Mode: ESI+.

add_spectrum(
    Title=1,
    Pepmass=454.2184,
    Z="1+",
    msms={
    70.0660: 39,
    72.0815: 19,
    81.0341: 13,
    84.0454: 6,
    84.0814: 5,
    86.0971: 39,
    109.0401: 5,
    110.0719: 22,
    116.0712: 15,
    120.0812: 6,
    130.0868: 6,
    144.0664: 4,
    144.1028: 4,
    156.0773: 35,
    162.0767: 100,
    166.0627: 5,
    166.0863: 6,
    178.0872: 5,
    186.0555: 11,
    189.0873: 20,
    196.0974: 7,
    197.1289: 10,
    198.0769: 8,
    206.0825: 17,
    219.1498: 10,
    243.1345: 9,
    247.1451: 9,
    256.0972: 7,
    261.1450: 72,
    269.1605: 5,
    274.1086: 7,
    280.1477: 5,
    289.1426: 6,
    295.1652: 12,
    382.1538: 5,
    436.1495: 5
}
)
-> Best ion formula, uncertain: C21H32N3O8+. This ion alone may not settle the call. (p = 0.71). Eluted at 8.0 min.

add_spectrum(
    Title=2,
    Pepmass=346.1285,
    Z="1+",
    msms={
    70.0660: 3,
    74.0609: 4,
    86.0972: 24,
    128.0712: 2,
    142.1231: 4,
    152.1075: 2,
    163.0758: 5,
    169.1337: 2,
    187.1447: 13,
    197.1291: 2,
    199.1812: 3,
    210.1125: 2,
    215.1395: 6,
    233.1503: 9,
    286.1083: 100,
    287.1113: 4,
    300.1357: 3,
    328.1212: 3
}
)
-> Precursor loses C2H4O2 to 286.1083. Fragments: 286.1083 C16H16NO4+, 163.0758 C10H11O2+, 86.0972 C5H12N+. Best ion formula, uncertain: C18H20NO6+. (p = 0.84). Eluted at 8.0 min.

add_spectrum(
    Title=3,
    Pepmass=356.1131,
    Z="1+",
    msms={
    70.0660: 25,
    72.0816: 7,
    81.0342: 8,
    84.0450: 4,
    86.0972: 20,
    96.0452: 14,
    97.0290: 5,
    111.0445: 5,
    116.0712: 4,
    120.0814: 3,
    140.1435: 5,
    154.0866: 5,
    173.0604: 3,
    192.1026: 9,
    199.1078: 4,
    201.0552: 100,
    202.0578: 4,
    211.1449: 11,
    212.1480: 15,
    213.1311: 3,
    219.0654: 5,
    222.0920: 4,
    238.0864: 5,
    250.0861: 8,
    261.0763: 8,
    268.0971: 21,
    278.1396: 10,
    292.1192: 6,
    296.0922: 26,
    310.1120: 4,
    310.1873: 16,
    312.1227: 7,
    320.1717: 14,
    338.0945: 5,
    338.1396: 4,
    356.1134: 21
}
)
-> Tentative formulas, best first: C19H18NO6+ (59% of fragment height). If right, neutral C19H17NO6, [M+H]+. Under C19H18NO6+: assigned ions: 296.0922 C17H14NO4+, 201.0552 C12H9O3+. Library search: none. Eluted at 8.0 min.

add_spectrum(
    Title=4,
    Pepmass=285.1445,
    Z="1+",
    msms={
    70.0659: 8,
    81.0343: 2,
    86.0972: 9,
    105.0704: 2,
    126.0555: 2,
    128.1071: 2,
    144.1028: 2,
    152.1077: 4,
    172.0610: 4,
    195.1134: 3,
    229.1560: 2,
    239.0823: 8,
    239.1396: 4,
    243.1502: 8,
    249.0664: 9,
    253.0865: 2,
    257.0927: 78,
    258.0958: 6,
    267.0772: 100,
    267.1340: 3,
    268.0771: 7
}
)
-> Best ion formula, uncertain: C13H21N2O5+. This ion alone may not settle the call. Much of the strong signal is not assigned to this ion. Eluted at 8.0 min.

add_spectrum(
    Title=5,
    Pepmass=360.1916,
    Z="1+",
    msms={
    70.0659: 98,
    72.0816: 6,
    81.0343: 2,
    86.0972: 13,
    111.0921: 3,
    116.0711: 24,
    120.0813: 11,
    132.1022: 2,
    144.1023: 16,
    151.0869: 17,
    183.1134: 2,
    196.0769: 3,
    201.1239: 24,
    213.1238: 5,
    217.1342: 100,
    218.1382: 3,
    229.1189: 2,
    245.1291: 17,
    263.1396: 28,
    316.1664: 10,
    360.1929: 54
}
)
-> Main product ions: 263.1396 C14H19N2O3+, 217.1342 C13H17N2O+, 201.1239 C9H17N2O3+, 151.0869 C8H11N2O+, 116.0711 C5H10NO2+, 70.0659 C4H8N+. [M+H]+ of C19H25N3O4; probably Pro-Phe-Pro, O=C(NC(Cc1ccccc1)C(=O)N1CCCC1C(=O)O)C1CCCN1 or a near isomer. (p = 0.73). Eluted at 8.0 min.
Possible structures for C19H25N3O4 [M+H]+ (probability): Pro-Phe-Pro, O=C(NC(Cc1ccccc1)C(=O)N1CCCC1C(=O)O)C1CCCN1 (73%) | Phe-Pro-Pro, NC(Cc1ccccc1)C(=O)N1CCCC1C(=O)N1CCCC1C(=O)O (5%) | other (22%)

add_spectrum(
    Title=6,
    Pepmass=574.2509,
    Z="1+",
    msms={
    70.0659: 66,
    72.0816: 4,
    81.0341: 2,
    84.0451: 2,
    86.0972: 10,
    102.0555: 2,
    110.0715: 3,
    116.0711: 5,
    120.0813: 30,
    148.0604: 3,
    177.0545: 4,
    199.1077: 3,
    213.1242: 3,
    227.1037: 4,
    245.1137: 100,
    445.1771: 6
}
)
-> Low-mass fragments fit 120.0813 C8H10N+, 116.0711 C5H10NO2+, 86.0972 C5H12N+, 70.0659 C4H8N+. No formula scored well. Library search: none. Eluted at 8.0 min.

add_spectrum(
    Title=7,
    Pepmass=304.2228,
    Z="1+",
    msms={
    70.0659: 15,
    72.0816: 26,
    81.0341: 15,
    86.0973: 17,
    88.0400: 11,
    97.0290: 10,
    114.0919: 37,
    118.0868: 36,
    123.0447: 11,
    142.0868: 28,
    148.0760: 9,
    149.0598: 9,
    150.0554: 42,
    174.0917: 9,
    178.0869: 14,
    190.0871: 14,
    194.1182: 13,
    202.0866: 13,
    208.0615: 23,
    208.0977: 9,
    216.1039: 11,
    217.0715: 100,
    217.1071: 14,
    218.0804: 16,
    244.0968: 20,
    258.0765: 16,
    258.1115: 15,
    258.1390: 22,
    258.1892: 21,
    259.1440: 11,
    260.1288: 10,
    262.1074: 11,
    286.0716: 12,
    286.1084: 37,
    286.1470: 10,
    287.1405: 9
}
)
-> Low-mass fragments fit 142.0868 C7H12NO2+, 118.0868 C5H12NO2+, 114.0919 C6H12NO+, 88.0400 C3H6NO2+, 86.0973 C5H12N+, 81.0341 C5H5O+, 72.0816 C4H10N+, 70.0659 C4H8N+. No formula scored well. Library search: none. Eluted at 8.0 min.

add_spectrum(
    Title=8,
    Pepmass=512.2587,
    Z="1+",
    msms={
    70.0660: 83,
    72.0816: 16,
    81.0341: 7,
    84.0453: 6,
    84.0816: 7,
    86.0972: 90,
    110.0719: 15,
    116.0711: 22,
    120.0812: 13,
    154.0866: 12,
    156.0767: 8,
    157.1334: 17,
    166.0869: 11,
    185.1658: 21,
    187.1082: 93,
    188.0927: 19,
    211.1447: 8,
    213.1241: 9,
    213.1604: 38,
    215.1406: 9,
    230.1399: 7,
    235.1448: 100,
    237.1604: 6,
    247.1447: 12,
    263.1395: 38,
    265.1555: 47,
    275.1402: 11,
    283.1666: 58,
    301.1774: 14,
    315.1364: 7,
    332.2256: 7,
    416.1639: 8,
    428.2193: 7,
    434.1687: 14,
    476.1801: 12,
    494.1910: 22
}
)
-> Low-mass fragments fit 154.0866 C8H12NO2+, 120.0812 C8H10N+, 116.0711 C5H10NO2+, 110.0719 C5H8N3+, 86.0972 C5H12N+, 84.0816 C5H10N+, 81.0341 C5H5O+, 72.0816 C4H10N+. No formula scored well. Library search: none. Eluted at 8.0 min.

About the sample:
Source given for the study: cereal vinegar sediment (food)
MS platform: Q Exactive HF-X
Sample: extract: 80% methanol; method: positive mode, HSS T3, Q Exactive HF-X; material: cereal vinegar sediment
Dataset: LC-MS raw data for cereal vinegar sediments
